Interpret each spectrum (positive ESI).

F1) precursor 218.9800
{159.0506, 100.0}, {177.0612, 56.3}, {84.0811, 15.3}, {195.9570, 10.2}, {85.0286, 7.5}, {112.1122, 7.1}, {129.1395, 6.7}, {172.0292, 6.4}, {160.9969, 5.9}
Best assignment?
Likely inorganic or metal-containing ion. This scan alone may not settle the call. It comes off at 0.2 min.

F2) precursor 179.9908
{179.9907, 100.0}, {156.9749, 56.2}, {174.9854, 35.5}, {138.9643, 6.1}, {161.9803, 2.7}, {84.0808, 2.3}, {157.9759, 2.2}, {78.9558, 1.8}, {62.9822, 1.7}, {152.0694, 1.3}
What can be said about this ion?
Likely inorganic or metal-containing ion. It comes off at 0.2 min.

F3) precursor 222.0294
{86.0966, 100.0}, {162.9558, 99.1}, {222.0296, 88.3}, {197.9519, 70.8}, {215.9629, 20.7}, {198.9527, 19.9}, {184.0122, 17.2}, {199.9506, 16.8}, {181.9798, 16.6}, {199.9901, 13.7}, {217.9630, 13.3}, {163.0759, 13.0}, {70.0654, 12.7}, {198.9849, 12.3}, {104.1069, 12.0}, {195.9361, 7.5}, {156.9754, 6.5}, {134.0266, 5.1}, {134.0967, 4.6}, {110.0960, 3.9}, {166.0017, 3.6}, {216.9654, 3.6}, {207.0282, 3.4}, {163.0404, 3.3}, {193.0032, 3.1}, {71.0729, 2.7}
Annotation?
Tentatively Phosphocholine, C[N+](C)(C)CCOP(=O)([O-])O (C5H14NO4P, [M+K]+). Class: Organic phosphoric acids and derivatives. It comes off at 0.3 min.
Annotated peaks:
  70.0654 C4H8N+
  86.0966 C5H12N+
  104.1069 C5H14NO+
  162.9558 C2H5KO4P+ (loss of C3H9N)
  222.0296 C5H14KNO4P+ precursor
Ranked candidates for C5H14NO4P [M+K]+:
  Phosphocholine, C[N+](C)(C)CCOP(=O)([O-])O, p=63%
  not listed, p=37%

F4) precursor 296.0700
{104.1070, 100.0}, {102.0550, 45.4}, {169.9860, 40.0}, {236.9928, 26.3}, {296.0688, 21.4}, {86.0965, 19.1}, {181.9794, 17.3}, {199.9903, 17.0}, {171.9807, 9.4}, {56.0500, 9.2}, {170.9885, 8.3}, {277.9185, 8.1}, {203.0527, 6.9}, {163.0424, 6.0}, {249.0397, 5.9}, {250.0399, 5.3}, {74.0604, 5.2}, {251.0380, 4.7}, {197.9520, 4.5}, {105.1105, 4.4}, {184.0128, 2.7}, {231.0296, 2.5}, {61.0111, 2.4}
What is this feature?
Fragments with one fitting formula: 102.0550 C4H8NO2+, 86.0965 C5H12N+, 74.0604 C3H8NO+, 56.0500 C3H6N+. Possible markers: 86.0965 (leucine or isoleucine immonium). It comes off at 0.3 min.

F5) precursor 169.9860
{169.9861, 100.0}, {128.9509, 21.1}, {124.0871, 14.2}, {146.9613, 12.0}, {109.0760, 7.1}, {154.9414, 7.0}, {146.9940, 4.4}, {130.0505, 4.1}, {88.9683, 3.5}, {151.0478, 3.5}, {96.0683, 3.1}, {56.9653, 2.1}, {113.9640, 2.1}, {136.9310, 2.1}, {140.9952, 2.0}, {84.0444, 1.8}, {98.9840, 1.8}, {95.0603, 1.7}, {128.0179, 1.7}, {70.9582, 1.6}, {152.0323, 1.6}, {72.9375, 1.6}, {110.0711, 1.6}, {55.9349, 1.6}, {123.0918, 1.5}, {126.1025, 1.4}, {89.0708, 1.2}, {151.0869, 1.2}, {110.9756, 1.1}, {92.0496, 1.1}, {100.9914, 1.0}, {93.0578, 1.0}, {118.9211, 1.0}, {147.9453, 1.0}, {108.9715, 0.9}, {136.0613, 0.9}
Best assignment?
Likely inorganic or metal-containing ion. This scan alone may not settle the call. It comes off at 0.3 min.

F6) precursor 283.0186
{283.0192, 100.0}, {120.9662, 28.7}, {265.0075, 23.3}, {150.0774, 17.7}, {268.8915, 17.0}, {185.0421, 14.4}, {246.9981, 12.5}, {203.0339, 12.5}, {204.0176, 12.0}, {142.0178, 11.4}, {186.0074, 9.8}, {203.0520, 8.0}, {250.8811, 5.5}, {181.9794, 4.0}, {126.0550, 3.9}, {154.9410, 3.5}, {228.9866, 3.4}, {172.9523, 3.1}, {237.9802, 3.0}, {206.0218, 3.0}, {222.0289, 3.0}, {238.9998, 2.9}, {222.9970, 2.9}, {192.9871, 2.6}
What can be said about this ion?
C6H13NaO9P+; most likely C6H13O9P as [M+Na]+. No structure assigned. It comes off at 0.3 min.

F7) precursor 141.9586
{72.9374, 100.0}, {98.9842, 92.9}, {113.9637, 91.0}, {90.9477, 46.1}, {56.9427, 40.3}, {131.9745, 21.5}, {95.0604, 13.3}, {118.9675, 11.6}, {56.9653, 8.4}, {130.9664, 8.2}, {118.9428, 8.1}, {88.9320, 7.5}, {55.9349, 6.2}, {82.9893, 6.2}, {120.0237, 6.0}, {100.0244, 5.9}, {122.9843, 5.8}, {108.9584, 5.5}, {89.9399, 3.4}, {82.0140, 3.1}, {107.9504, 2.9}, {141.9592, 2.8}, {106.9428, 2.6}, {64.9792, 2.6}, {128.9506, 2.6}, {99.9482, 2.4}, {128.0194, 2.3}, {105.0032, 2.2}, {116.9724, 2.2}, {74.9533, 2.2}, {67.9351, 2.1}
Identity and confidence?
Likely inorganic or metal-containing ion. It comes off at 0.3 min.

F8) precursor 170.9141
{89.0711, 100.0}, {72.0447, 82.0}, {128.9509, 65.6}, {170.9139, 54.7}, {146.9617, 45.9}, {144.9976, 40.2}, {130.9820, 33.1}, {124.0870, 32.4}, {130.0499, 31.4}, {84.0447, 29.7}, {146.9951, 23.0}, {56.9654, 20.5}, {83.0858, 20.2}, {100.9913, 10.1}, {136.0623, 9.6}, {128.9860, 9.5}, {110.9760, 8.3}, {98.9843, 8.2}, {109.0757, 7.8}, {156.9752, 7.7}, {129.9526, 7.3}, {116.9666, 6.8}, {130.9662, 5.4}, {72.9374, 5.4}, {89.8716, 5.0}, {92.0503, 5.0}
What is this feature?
Likely inorganic or metal-containing ion. This scan alone may not settle the call. It comes off at 0.3 min.

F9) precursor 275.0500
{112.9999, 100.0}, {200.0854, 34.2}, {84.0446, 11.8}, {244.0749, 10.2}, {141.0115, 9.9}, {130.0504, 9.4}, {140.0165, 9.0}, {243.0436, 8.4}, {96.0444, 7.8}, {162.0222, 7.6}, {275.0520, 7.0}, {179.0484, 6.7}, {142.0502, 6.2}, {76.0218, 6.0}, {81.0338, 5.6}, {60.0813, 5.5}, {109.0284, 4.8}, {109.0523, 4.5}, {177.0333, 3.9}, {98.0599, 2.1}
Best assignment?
Fragments with one fitting formula: 142.0502 C6H8NO3+, 130.0504 C5H8NO3+, 96.0444 C5H6NO+, 84.0446 C4H6NO+, 81.0338 C5H5O+, 60.0813 C3H10N+. It comes off at 0.3 min.

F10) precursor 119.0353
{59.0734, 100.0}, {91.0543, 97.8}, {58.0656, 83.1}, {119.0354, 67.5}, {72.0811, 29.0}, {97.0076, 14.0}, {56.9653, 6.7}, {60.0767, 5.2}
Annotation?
The ion is C5H3N4+. This ion alone may not settle the call. It comes off at 0.3 min.

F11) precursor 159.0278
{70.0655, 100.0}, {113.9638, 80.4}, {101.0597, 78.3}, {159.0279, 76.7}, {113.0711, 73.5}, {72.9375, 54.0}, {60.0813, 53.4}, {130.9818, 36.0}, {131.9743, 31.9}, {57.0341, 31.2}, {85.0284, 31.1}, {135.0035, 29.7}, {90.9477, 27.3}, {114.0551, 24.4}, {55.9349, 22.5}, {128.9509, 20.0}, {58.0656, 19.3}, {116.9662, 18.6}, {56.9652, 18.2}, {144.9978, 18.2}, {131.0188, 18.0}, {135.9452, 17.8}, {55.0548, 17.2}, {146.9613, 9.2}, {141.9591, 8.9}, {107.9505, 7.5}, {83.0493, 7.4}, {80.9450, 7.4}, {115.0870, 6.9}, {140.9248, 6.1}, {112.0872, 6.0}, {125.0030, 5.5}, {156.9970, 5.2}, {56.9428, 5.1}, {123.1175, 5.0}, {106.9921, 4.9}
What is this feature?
Likely inorganic or metal-containing ion. This scan alone may not settle the call. It comes off at 0.3 min.

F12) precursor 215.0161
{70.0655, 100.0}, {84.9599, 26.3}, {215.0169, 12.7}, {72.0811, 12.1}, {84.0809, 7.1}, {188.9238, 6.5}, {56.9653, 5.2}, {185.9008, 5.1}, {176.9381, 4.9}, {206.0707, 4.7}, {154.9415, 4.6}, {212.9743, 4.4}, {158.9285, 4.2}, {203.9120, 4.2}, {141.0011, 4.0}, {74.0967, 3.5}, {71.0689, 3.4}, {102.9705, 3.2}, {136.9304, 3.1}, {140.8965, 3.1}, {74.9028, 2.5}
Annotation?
Likely inorganic or metal-containing ion. This scan alone may not settle the call. It comes off at 0.4 min.

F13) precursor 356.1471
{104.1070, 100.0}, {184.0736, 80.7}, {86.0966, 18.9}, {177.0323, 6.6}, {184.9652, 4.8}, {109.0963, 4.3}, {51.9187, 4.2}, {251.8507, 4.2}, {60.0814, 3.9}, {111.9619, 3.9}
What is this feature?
Tentatively the lipid LPC 5:1;O (C13H26NO8P, [M+H]+). It comes off at 0.4 min.
Annotated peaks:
  86.0966 C5H12N+
  104.1070 C5H14NO+
  177.0323 C6H10O4P+
  184.0736 C5H15NO4P+

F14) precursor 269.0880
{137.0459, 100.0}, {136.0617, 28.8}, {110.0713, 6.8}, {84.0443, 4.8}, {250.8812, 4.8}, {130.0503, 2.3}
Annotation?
Likely Inosine, O=c1nc[nH]c2c1ncn2C1OC(CO)C(O)C1O (C10H12N4O5, [M+H]+). Class: Purine nucleosides. It comes off at 0.4 min.
Annotated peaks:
  84.0443 C4H6NO+
  110.0713 C5H8N3+
  137.0459 C5H5N4O+ from *n1cnc2c(=O)nc[nH]c21
Ranked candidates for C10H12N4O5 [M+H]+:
  Inosine, O=c1nc[nH]c2c1ncn2C1OC(CO)C(O)C1O, p=90%
  not listed, p=10%

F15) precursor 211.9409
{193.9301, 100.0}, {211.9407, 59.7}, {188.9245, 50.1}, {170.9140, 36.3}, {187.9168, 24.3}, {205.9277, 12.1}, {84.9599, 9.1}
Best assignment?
Likely inorganic or metal-containing ion. It comes off at 0.4 min.

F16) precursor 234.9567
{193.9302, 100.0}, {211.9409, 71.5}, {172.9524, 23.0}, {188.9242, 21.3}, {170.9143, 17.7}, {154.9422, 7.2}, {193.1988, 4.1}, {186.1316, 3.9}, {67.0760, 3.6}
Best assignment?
Likely inorganic or metal-containing ion. It comes off at 0.4 min.

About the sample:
Organism: Mus musculus
Acquired on: Q Exactive
Preparation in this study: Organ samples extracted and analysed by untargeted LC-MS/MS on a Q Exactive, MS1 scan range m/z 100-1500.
Material: heart
Sex: female
Dataset: ABX 3D Mouse Plates 22-28
Keywords: 3DMouse
